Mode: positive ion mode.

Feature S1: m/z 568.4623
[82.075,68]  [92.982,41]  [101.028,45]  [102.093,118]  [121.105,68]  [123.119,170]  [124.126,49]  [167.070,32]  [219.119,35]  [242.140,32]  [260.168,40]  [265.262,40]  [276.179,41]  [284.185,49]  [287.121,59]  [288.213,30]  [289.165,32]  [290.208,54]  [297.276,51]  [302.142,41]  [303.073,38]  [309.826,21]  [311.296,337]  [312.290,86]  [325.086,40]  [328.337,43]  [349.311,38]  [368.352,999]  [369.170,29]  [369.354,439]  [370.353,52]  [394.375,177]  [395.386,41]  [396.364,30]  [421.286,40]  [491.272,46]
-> Ion C33H62NO6+, likely [M+H]+ of C33H61NO6; structure open. Confidence 0.84. RT = 5.7 min.
Peaks:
- 92.982 CHO5+
- 102.093 C5H12NO+
- 276.179 C13H26NO5+
- 284.185 C15H26NO4+
- 297.276 C19H37O2+
- 311.296 C20H39O2+
- 312.290 C19H38NO2+
- 368.352 C23H46NO2+
- 395.386 C26H51O2+
Possible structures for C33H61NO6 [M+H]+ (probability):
- CCCCCCCCCCCCCCCCCC(=O)OCCN1C(C)(C)CC(OC(=O)CCC(=O)O)CC1(C)C (in silico) 22%
- something else 78%

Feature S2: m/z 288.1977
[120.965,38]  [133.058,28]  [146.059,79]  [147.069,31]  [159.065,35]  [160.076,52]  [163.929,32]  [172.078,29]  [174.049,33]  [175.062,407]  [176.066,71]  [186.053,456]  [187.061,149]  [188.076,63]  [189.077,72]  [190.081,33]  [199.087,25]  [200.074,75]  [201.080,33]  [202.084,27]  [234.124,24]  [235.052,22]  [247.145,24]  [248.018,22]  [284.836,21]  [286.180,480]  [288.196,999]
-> The ion is C18H26NO2+. RT = 5.7 min

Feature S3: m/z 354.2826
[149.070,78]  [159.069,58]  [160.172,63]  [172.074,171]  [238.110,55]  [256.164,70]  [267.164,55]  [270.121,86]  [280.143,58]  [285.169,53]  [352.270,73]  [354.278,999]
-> Best ion formula, uncertain: C24H36NO+. A better scan would help confirm this. RT = 5.8 min

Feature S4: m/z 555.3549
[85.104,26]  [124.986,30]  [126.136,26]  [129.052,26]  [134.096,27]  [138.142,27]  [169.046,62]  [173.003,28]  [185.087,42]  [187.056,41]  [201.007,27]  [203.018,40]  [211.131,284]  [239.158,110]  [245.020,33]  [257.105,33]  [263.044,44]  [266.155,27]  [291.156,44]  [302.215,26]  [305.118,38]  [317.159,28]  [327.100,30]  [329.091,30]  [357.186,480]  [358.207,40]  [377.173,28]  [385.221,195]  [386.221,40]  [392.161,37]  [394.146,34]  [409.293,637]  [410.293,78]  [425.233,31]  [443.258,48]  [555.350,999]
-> [M+Na]+ of C28H52O9; a weak lead is CCCCCCCCCC(CC(=O)O)OC(=O)CC(CCCCCCC)OC1OC(C)C(O)C(O)C1O or something close to it. Likely class: Fatty Acyls. Confidence 0.51. RT = 5.9 min.
Peaks:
- 129.052 C4H10NaO3+
- 169.046 C6H10NaO4+
- 257.105 C12H17O6+
- 357.186 C16H30NaO7+
- 409.293 C22H42NaO5+
- 443.258 C21H40NaO8+
- 555.350 C28H52NaO9+ precursor
Possible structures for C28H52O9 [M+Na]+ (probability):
- CCCCCCCCCC(CC(=O)O)OC(=O)CC(CCCCCCC)OC1OC(C)C(O)C(O)C1O 41%
- CCCCCCCCCC(CC(=O)OC(CCCCCCC)CC(=O)O)OC1OC(C)C(O)C(O)C1O 14%
- something else 45%

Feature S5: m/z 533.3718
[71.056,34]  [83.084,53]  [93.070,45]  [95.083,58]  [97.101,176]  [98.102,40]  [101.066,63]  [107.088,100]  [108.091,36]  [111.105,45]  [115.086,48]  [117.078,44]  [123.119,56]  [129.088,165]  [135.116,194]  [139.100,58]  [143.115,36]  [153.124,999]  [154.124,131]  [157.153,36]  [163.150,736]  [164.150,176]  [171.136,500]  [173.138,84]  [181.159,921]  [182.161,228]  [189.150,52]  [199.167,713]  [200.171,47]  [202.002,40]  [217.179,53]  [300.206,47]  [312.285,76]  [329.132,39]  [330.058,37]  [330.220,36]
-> The ion is C28H53O9+. Likely class: Fatty Acyls. Confidence 0.98. RT = 5.9 min.
Peaks:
- 83.084 C6H11+
- 93.070 C7H9+
- 97.101 C7H13+
- 135.116 C10H15+
- 163.150 C12H19+
- 171.136 C10H19O2+
- 181.159 C12H21O+
- 189.150 C10H21O3+
- 199.167 C12H23O2+
- 217.179 C12H25O3+

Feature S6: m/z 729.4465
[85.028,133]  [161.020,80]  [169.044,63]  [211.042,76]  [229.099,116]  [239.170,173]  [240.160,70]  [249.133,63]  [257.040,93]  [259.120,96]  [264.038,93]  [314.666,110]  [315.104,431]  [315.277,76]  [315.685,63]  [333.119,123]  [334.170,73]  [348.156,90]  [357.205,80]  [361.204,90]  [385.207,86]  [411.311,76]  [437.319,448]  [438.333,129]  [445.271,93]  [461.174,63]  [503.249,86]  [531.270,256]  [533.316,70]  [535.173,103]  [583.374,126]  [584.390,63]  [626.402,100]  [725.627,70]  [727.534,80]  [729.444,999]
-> Ion C36H66NaO13+, likely [M+Na]+ of C36H66O13; structure open. A better scan would help confirm this. Confidence 0.77. RT = 6.0 min.
Peaks:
- 85.028 C4H5O2+
- 161.020 C7H6NaO3+
- 211.042 C6H11O8+
- 249.133 C11H21O6+
- 259.120 C12H19O6+
- 361.204 C21H29O5+
- 385.207 C16H33O10+
- 437.319 C24H46NaO5+
- 533.316 C23H49O13+
- 583.374 C28H55O12+
- 729.444 C36H66NaO13+ precursor
Possible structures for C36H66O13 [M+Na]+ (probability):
- CCCCCCCCCCCC(CC(=O)OC(CCCCCCC)CC(=O)O)OC1OC(C)C(O)C(O)C1OC1OC(C)C(O)C(O)C1O (in silico) 14%
- something else 86%

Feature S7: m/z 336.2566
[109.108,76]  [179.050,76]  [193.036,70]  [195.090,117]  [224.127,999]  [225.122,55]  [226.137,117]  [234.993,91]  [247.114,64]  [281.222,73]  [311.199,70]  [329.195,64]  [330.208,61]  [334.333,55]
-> Best ion formula, uncertain: C20H34NO3+. Confidence 0.75. RT = 6.0 min.
Peaks:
- 224.127 C12H18NO3+

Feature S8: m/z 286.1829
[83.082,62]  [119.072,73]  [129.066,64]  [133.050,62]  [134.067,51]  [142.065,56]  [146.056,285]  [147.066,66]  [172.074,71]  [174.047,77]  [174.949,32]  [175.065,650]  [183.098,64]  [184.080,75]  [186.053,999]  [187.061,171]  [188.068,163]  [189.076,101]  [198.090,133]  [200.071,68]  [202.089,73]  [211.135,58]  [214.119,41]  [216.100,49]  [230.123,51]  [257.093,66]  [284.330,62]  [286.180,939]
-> Ion C18H24NO2+, likely [M+H]+ of C18H23NO2; structure open. Much of the strong signal is not assigned to this ion. RT = 6.0 min

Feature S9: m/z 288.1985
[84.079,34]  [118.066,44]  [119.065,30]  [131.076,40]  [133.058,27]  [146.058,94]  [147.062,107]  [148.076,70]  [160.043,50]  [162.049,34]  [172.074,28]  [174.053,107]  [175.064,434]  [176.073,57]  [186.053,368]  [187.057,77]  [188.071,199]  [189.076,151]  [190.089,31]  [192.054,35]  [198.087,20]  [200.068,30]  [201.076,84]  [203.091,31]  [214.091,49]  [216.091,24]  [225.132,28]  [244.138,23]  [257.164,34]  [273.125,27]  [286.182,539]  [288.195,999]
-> Likely calcium adduct ion: CaC17H30N+. Confidence 0.56. RT = 6.2 min

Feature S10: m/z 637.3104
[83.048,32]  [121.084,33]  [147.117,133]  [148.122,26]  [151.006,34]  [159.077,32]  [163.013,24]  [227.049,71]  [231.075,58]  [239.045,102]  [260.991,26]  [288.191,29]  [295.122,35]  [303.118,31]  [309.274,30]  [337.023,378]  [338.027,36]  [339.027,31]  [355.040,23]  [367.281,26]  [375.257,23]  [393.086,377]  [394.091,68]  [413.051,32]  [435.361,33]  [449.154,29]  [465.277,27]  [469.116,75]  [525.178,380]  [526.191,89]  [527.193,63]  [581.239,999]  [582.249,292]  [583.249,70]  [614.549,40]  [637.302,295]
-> Best ion formula, uncertain: C33H51O8P2+. Confidence 0.58. RT = 6.3 min.
Peaks:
- 147.117 C11H15+
- 393.086 C15H23O8P2+
- 469.116 C21H27O8P2+
- 525.178 C25H35O8P2+
- 527.193 C25H37O8P2+
- 581.239 C29H43O8P2+ loss of C4H8
- 637.302 C33H51O8P2+ precursor
Possible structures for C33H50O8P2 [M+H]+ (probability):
- CC(C)(C)c1ccc(OP2(=O)OCC3(CO2)COP(=O)(Oc2ccc(C(C)(C)C)cc2C(C)(C)C)OC3)c(C(C)(C)C)c1 47%
- something else 53%

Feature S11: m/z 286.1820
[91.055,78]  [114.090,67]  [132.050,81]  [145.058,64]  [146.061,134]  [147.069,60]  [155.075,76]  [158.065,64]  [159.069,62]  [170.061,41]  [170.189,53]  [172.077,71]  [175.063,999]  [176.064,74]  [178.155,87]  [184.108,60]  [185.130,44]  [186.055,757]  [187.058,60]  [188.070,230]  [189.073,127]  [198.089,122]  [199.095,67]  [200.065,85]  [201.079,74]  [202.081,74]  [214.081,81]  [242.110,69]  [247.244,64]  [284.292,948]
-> Ion C18H24NO2+, likely [M+H]+ of C18H23NO2; structure open. Confidence 0.71. RT = 6.5 min.
Peaks:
- 91.055 C7H7+
- 114.090 C6H12NO+
- 146.061 C9H8NO+
- 170.061 C11H8NO+
- 172.077 C11H10NO+
- 186.055 C11H8NO2+
- 188.070 C11H10NO2+ loss of C7H14
- 198.089 C13H12NO+ loss of C5H12O
Possible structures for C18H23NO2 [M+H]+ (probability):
- 1-hydroxy-2-(non-1-en-1-yl)quinolin-4-one, CCCCCCCC=Cc1cc(=O)c2ccccc2n1O 12%
- something else 88%

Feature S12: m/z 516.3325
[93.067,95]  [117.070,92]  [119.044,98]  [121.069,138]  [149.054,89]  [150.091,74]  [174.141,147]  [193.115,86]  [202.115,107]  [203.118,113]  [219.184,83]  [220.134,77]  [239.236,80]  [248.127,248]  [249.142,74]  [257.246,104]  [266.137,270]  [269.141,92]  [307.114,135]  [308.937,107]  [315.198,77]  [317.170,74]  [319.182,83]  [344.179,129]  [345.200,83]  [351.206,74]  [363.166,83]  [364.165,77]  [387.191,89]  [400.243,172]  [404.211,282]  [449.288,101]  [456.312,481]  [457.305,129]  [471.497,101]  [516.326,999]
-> Ion C28H47NNaO6+, likely [M+Na]+ of C28H47NO6; structure open. A better scan would help confirm this. Confidence 0.77. RT = 6.6 min.
Peaks:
- 117.070 C9H9+
- 150.091 C9H12NO+
- 220.134 C13H18NO2+
- 239.236 C16H31O+
- 257.246 C16H33O2+
- 307.114 C14H20NaO6+
- 315.198 C20H27O3+
- 317.170 C17H26NaO4+
- 345.200 C19H30NaO4+
- 400.243 C22H35NNaO4+
- 516.326 C28H47NNaO6+ precursor

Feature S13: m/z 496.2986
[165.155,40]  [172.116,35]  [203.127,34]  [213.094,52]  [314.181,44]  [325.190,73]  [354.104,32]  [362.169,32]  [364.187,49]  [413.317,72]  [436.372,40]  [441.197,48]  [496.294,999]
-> Best ion formula, uncertain: C28H44NNaO3P+. This ion alone may not settle the call. RT = 6.6 min

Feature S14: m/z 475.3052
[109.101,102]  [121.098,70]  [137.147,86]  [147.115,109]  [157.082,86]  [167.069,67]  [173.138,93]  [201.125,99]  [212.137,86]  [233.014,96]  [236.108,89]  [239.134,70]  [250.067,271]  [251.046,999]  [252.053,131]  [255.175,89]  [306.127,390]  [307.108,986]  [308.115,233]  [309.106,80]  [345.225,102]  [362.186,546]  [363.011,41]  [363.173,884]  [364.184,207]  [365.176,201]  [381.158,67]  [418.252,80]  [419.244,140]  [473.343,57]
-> Tentatively bis(2,4-ditert-butylphenyl) hydrogen phosphate, CC(C)(C)c1ccc(OP(=O)(O)Oc2ccc(C(C)(C)C)cc2C(C)(C)C)c(C(C)(C)C)c1 (C28H43O4P, [M+H]+). Confidence 0.66. RT = 6.6 min.
Peaks:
- 109.101 C8H13+
- 147.115 C11H15+
- 251.046 C12H12O4P+
- 255.175 C18H23O+
- 307.108 C16H20O4P+
- 345.225 C25H29O+
- 363.173 C20H28O4P+
Possible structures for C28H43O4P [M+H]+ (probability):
- bis(2,4-ditert-butylphenyl) hydrogen phosphate, CC(C)(C)c1ccc(OP(=O)(O)Oc2ccc(C(C)(C)C)cc2C(C)(C)C)c(C(C)(C)C)c1 66%
- something else 34%

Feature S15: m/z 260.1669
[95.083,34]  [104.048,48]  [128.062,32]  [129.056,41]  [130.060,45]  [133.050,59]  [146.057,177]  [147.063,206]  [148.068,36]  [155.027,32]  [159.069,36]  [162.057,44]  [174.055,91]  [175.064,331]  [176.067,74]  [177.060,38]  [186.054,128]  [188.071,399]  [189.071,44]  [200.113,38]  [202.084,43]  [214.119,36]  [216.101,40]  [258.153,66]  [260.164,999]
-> Tentatively 2-heptyl-3-hydroxy-4(1H)-Quinolone, CCCCCCCc1nc2ccccc2c(O)c1O (C16H21NO2, [M+H]+). Likely class: Quinolines and derivatives. Confidence 0.60. RT = 6.8 min.
Peaks:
- 104.048 C7H6N+
- 174.055 C10H8NO2+ loss of C6H14
- 188.071 C11H10NO2+ loss of C5H12
- 202.084 C12H12NO2+ loss of C4H10
- 216.101 C13H14NO2+ loss of C3H8
- 260.164 C16H22NO2+ precursor
Possible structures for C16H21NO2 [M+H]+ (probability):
- 2-heptyl-3-hydroxy-4(1H)-Quinolone, CCCCCCCc1nc2ccccc2c(O)c1O 60%
- something else 40%

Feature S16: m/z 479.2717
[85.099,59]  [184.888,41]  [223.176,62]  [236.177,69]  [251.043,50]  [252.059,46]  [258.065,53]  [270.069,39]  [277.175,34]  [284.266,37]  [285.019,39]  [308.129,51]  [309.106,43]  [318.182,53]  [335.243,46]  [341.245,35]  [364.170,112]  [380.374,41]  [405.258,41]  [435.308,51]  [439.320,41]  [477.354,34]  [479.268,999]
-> Best ion formula, uncertain: C28H41NaO3P+. This ion alone may not settle the call. RT = 6.8 min

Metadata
Source: Pseudomonas aeruginosa
Instrument: microTOF LC
Sample: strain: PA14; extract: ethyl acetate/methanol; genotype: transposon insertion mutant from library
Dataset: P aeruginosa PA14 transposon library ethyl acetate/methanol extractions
